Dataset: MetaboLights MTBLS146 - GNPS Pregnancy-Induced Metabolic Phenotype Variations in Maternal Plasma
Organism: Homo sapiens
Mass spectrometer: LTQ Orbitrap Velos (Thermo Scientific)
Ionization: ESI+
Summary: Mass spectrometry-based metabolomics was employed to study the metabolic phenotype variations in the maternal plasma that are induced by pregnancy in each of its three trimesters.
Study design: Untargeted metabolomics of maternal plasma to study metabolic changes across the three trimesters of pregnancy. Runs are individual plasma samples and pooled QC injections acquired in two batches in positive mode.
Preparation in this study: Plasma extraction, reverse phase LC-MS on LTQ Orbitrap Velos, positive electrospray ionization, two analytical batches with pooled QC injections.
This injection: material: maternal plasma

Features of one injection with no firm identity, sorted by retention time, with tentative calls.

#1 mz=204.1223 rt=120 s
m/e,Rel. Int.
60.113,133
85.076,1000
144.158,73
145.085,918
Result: Ion formula C9H18NO4+; adduct and structure open. This scan alone may not settle the call. Some main peaks are unassigned, so the spectrum may be mixed.

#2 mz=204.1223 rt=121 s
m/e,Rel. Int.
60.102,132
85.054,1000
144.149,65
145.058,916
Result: Ion formula C9H18NO4+; adduct and structure open. This scan alone may not settle the call. Some main peaks are unassigned, so the spectrum may be mixed.

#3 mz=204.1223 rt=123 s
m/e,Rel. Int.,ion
60.089,123,
85.029,980,C4H5O2+
144.125,69,
145.085,1000,C7H13O3+ (loss of C2H5NO)
Result: Ion formula C9H18NO4+; adduct and structure open. Class: Carboxylic acids and derivatives. This scan alone may not settle the call.

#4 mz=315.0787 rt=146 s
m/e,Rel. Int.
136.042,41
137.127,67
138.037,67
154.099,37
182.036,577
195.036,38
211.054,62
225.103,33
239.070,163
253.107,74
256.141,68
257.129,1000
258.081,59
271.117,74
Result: Tentative composition C10H16N2NaO8+. This scan alone may not settle the call. Some main peaks are unassigned, so the spectrum may be mixed.

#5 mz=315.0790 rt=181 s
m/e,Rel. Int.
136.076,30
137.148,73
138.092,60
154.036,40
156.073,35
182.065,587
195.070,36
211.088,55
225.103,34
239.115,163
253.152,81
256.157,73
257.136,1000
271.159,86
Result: Tentative composition C10H16N2NaO8+. This scan alone may not settle the call. Some main peaks are unassigned, so the spectrum may be mixed.

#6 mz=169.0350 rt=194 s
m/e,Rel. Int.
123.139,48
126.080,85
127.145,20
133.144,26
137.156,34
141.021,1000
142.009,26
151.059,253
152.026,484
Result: Tentative composition C5H5N4O3+. This scan alone may not settle the call. Some main peaks are unassigned, so the spectrum may be mixed.

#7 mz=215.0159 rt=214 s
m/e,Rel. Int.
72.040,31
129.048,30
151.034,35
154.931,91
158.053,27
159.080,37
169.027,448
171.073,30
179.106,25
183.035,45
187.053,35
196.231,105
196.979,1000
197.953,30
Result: Tentative composition C6H8NaO7+. This scan alone may not settle the call. Some main peaks are unassigned, so the spectrum may be mixed.

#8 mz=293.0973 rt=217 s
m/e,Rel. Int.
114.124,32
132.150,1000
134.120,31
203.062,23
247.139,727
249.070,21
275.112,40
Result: Tentative composition C10H17N2O8+. Another ion of the same compound would help confirm this. Some main peaks are unassigned, so the spectrum may be mixed.

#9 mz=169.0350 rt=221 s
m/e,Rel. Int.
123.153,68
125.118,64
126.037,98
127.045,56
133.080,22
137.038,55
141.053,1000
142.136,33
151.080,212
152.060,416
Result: Tentative composition C5H5N4O3+. This scan alone may not settle the call. Some main peaks are unassigned, so the spectrum may be mixed.

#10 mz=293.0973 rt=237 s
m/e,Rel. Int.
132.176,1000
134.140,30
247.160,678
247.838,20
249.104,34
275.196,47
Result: Tentative composition C10H17N2O8+. Another ion of the same compound would help confirm this. Some main peaks are unassigned, so the spectrum may be mixed.

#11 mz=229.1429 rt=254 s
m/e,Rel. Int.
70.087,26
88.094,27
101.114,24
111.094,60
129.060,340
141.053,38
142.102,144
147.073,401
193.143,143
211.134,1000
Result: Tentative composition C12H21O4+. This scan alone may not settle the call.

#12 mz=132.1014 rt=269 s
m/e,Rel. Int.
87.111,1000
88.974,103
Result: Tentative composition C6H14NO2+. This scan alone may not settle the call. Some main peaks are unassigned, so the spectrum may be mixed.

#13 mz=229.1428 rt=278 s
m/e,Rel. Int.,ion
83.092,40,
88.092,23,
101.107,28,
111.088,59,
129.112,316,
141.106,40,
142.125,81,
147.064,453,C6H11O4+ (loss of C6H10)
183.194,21,
185.079,21,
193.101,116,
197.078,22,
211.133,1000,C12H19O3+ (loss of H2O)
Result: Tentative composition C12H21O4+. This scan alone may not settle the call.

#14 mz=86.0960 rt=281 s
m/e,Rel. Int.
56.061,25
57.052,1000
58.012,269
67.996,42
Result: Tentative composition C5H12N+. This scan alone may not settle the call. Some main peaks are unassigned, so the spectrum may be mixed.

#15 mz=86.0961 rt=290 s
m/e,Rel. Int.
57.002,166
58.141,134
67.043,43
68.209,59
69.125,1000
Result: Tentative composition C5H12N+. This scan alone may not settle the call. Some main peaks are unassigned, so the spectrum may be mixed.

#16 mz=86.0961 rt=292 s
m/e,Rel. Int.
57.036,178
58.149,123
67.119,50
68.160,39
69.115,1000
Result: Tentative composition C5H12N+. This scan alone may not settle the call. Some main peaks are unassigned, so the spectrum may be mixed.

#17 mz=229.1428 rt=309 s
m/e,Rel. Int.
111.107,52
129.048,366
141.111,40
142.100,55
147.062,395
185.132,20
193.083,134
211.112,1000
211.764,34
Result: Ion formula C12H21O4+; adduct and structure open. This scan alone may not settle the call. Some main peaks are unassigned, so the spectrum may be mixed.

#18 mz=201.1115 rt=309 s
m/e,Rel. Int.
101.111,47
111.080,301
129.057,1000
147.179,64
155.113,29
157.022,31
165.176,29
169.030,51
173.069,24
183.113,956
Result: Tentative composition C10H17O4+. This scan alone may not settle the call. Some main peaks are unassigned, so the spectrum may be mixed.

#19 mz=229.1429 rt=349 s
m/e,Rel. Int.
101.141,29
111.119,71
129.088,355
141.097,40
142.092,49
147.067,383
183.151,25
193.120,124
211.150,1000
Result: Ion formula C12H21O4+; adduct and structure open. This scan alone may not settle the call. Some main peaks are unassigned, so the spectrum may be mixed.

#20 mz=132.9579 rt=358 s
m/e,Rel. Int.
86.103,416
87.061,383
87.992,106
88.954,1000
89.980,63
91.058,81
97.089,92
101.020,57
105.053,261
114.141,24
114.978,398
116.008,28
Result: Likely inorganic or metal-containing ion. This scan alone may not settle the call.

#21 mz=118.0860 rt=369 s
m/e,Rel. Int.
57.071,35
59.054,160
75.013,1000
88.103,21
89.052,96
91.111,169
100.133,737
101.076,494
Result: Tentative composition C5H12NO2+. Some main peaks are unassigned, so the spectrum may be mixed.

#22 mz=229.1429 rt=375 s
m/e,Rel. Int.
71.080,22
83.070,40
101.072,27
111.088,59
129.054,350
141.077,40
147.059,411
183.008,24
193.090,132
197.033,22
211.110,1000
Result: Ion formula C12H21O4+; adduct and structure open. This scan alone may not settle the call. Some main peaks are unassigned, so the spectrum may be mixed.

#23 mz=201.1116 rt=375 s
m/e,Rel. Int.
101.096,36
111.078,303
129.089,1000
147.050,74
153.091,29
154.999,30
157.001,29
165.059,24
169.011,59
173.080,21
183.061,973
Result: Tentative composition C10H17O4+. This scan alone may not settle the call. Some main peaks are unassigned, so the spectrum may be mixed.

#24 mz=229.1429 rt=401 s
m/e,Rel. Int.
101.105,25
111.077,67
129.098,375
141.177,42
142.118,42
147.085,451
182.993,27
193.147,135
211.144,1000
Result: Tentative composition C12H21O4+. This scan alone may not settle the call. Some main peaks are unassigned, so the spectrum may be mixed.

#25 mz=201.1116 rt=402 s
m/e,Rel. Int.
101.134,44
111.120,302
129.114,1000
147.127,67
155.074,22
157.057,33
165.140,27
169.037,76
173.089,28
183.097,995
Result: Tentative composition C10H17O4+. This scan alone may not settle the call. Some main peaks are unassigned, so the spectrum may be mixed.

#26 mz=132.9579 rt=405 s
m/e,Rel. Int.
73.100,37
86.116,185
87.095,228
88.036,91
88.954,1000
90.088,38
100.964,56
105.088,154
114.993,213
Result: Likely inorganic or metal-containing ion. This scan alone may not settle the call.

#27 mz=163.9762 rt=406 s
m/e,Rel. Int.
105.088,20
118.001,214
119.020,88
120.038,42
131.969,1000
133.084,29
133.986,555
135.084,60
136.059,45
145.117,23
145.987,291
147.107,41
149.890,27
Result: Likely inorganic or metal-containing ion. This scan alone may not settle the call.

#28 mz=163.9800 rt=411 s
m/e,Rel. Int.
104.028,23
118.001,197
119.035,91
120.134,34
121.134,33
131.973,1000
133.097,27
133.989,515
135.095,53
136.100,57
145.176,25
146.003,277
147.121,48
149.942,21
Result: Likely inorganic or metal-containing ion.

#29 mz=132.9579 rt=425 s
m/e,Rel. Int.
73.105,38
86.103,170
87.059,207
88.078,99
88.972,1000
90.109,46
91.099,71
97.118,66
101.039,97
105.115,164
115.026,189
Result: Likely inorganic or metal-containing ion. This scan alone may not settle the call.
